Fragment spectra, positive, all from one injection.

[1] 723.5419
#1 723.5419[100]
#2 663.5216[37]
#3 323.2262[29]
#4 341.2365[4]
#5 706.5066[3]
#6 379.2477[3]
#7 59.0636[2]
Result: Mass differences fit C2H4O2 to 663.5216. Tentative formulas, best first: C41H76N2O6P+ (score 0.10, explains 89%). Elutes at 538 s.

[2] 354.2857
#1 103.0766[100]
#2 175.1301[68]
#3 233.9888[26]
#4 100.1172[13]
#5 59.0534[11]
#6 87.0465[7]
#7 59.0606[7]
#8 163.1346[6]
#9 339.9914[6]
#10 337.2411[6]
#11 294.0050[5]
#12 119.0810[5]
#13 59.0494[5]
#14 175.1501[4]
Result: Low-mass fragments fit 119.0810 C4H11N2O2+, 103.0766 C5H11O2+, 59.0606 C2H7N2+. Elutes at 562 s.

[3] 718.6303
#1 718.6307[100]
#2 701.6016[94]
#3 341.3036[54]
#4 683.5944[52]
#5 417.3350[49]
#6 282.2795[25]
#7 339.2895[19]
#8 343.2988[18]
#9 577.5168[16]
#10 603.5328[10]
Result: The ion is C45H84NO5+. Likely class: Glycerolipids. Estimated probability 0.99. Elutes at 532 s.
Peaks: 282.2795 C18H36NO+ | 339.2895 C21H39O3+ | 341.3036 C21H41O3+ | 343.2988 C24H39O+ | 417.3350 C27H45O3+ | 577.5168 C37H69O4+ | 603.5328 C39H71O4+ | 683.5944 C45H79O4+ | 718.6307 precursor

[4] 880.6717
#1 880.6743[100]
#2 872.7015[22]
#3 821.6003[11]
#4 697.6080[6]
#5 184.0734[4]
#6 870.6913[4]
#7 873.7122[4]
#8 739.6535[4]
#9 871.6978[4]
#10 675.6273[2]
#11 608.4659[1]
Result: The ion is C49H96NNaO8P+. Elutes at 545 s.

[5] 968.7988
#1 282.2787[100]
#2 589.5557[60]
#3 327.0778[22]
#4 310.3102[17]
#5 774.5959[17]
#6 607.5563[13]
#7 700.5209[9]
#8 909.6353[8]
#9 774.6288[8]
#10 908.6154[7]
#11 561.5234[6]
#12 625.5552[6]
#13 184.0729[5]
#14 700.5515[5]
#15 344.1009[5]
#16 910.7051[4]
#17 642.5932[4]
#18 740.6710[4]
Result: Best ion formula, uncertain: C57H111NO8P+. Estimated probability 0.67. Elutes at 536 s.
Peaks: 184.0729 C5H15NO4P+ | 282.2787 C18H36NO+ | 310.3102 C20H40NO+ | 561.5234 C37H69O3+ | 589.5557 C39H73O3+ | 642.5932 C39H81NO3P+ | 740.6710 C45H91NO4P+
Ranked candidates for C57H110NO8P [M+H]+: CCCCCCCCC=CCCCCCCCC(=O)OC(COC=CCCCCCCCCCCCCCCCC)COP(=O)(O)OCCNC(=O)CCCCCCCCCCCCCCC, p=0.47 | not listed, p=0.53

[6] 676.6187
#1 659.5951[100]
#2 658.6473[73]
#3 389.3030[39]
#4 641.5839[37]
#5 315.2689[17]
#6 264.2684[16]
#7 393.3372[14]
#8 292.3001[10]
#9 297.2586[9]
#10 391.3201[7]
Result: Best ion formula, uncertain: C43H82NO4+. Elutes at 539 s.
Peaks: 264.2684 C18H34N+ | 292.3001 C20H38N+ | 297.2586 C22H33+ | 315.2689 C22H35O+ | 391.3201 C25H43O3+ | 393.3372 C25H45O3+ | 641.5839 C43H77O3+ | 659.5951 C43H79O4+

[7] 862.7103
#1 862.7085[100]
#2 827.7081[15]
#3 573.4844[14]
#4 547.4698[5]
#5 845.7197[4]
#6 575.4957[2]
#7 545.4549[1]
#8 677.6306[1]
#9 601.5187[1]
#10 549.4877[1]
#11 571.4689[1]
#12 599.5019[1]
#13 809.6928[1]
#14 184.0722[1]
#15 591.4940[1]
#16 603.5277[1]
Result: The ion is C50H97NNaO8+. This ion alone may not settle the call. Elutes at 533 s.

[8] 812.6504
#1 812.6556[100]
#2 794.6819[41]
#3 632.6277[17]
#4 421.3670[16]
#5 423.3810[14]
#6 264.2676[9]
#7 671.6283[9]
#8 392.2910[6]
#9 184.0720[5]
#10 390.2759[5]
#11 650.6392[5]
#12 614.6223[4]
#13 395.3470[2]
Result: The ion is C47H91NO7P+. Likely class: Glycerophospholipids. Estimated probability 0.93. Elutes at 532 s.
Peaks: 184.0720 C9H12O4+• | 264.2676 C18H34N+ | 390.2759 C20H41NO4P+ | 392.2910 C20H43NO4P+ | 421.3670 C27H49O3+ | 423.3810 C27H51O3+ | 614.6223 C42H80NO+ | 812.6556 precursor

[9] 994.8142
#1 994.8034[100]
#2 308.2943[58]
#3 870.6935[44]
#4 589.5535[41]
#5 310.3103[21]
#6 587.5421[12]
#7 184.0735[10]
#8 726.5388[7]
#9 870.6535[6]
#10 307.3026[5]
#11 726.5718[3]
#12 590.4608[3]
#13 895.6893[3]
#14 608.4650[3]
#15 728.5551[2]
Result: Ion C59H113NO8P+, likely [M+H]+ of C59H112NO8P; structure open. Estimated probability 0.81. Elutes at 538 s.
Peaks: 184.0735 C5H15NO4P+ | 308.2943 C20H38NO+ | 310.3103 C20H40NO+ | 587.5421 C39H71O3+ | 589.5535 C39H73O3+ | 608.4650 C32H67NO7P+ | 726.5388 C41H77NO7P+ | 728.5551 C41H79NO7P+ | 870.6935 C50H97NO8P+
Ranked candidates for C59H112NO8P [M+H]+: CCCCCCCCC=CCCCCCCCCOCC(COP(=O)(O)OCCNC(=O)CCCCCCCC=CCCCCCCCC)OC(=O)CCCCCCCC=CCCCCCCCC, p=0.30 | not listed, p=0.70

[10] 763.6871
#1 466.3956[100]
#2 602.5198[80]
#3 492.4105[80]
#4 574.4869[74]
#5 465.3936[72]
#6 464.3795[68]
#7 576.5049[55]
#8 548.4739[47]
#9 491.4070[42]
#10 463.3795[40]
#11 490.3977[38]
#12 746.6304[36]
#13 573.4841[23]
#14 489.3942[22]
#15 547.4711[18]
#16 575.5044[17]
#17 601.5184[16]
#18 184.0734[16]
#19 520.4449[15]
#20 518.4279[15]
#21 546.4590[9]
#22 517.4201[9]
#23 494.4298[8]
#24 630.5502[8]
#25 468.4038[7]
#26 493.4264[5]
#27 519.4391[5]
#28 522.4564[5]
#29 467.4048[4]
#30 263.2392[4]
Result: The ion is C47H91N2O5+. This ion alone may not settle the call. Elutes at 563 s.

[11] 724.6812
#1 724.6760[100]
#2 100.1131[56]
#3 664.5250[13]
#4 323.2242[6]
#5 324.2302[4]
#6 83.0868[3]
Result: Low-mass fragments fit 100.1131 C6H14N+, 83.0868 C6H11+. Tentative formulas, best first: C45H90NO5+ (score 0.40, explains 67%). Elutes at 535 s.

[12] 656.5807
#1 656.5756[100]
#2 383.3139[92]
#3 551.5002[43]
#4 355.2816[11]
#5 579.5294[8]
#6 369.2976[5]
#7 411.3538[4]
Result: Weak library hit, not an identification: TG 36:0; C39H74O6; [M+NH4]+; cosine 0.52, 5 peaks. Elutes at 535 s.

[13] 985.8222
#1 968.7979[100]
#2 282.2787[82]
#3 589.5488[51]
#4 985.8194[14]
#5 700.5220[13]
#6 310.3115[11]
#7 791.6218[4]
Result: Best ion formula, uncertain: C57H114N2O8P+. This ion alone may not settle the call. Estimated probability 0.64. Elutes at 536 s.
Peaks: 282.2787 C18H36NO+ | 310.3115 C20H40NO+

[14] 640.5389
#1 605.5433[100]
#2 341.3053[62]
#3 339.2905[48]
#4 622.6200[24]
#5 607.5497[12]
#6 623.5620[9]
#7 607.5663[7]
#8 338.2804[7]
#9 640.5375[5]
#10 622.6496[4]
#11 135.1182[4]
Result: Reads as inorganic or metal-containing ion. Estimated probability 0.80. Elutes at 537 s.

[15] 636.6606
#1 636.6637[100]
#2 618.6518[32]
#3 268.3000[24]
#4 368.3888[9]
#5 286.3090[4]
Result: Tentatively N-[(2S,3R)-3-hydroxyoctadecan-2-yl]tetracosanamide, CCCCCCCCCCCCCCCCCCCCCCCC(=O)NC(C)C(O)CCCCCCCCCCCCCCC or a related isomer (C42H85NO2, [M+H]+). Estimated probability 0.53. Elutes at 564 s.
Peaks: 268.3000 C18H38N+ | 286.3090 C18H40NO+ | 368.3888 C24H50NO+ | 618.6518 C42H84NO+ | 636.6637 precursor
Ranked candidates for C42H85NO2 [M+H]+: N-[(2S,3R)-3-hydroxyoctadecan-2-yl]tetracosanamide, CCCCCCCCCCCCCCCCCCCCCCCC(=O)NC(C)C(O)CCCCCCCCCCCCCCC, p=0.53 | N-(1-hydroxyoctadecan-2-yl)tetracosanamide, CCCCCCCCCCCCCCCCCCCCCCCC(=O)NC(CO)CCCCCCCCCCCCCCCC, p=0.05 | not listed, p=0.42

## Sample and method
Organism: Mus musculus
Material: sciatic nerve
Genotype: db/+ heterozygote
Time: 36 weeks of age
Method: QTOF positive mode
Treatment: high-fat diet (54% kcal lard)
Strain: BL6 (C57BL/6J)
Study: Metabolomics Workbench ST000780 - GNPS - High fat diet and sciatic nerves functions
